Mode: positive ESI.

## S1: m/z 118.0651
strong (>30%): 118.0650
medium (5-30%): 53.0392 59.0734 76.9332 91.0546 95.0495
Composition C8H8N+; not identified further. tR 9.7 min.

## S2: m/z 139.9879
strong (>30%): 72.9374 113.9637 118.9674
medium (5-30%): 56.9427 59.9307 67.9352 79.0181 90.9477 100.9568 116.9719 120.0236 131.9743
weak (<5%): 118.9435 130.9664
Reads as inorganic or metal-containing ion. tR 12.0 min.

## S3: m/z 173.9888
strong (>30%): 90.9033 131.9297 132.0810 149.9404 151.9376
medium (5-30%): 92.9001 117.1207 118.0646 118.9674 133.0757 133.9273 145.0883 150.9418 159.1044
Reads as inorganic or metal-containing ion. tR 9.0 min.

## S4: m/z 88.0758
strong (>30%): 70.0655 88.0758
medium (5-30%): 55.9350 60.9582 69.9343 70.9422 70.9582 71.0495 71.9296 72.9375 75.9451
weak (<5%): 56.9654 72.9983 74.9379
Likely formula C4H9NO ([M+H]+, ion C4H10NO+). tR 12.5 min.

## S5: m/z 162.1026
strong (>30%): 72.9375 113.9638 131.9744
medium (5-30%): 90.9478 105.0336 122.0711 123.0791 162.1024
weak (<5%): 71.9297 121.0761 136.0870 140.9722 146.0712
Tentative composition C9H12N3+. The call may need more than this one scan. Some main peaks are unassigned, so the spectrum may be mixed. tR 9.0 min.

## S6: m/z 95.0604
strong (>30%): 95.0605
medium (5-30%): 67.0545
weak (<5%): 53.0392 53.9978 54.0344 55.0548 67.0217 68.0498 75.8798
Likely formula C5H6N2 ([M+H]+, ion C5H7N2+). tR 9.5 min.

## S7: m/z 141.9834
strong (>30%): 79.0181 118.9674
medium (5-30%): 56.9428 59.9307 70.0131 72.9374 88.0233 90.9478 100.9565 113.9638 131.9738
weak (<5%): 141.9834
Reads as inorganic or metal-containing ion. tR 8.1 min.

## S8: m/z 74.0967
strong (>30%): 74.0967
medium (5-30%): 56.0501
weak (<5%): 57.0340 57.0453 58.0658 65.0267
Tentative composition C4H12N+. A better scan would help confirm this. tR 8.2 min.

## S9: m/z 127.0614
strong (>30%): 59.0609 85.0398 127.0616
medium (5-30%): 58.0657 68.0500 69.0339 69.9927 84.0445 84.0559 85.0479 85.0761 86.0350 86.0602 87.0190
Composition C4H7N4O+; not identified further. tR 11.7 min.

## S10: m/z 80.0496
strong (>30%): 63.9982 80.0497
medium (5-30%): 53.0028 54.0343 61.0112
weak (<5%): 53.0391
Tentative composition C5H6N+. tR 8.5 min.

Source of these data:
Acquired on: Q Exactive
Method: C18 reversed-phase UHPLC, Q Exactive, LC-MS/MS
Run type: standard
Material: Sigma chemical standard mixture
Dataset: ONR - Primary - Standards
Repository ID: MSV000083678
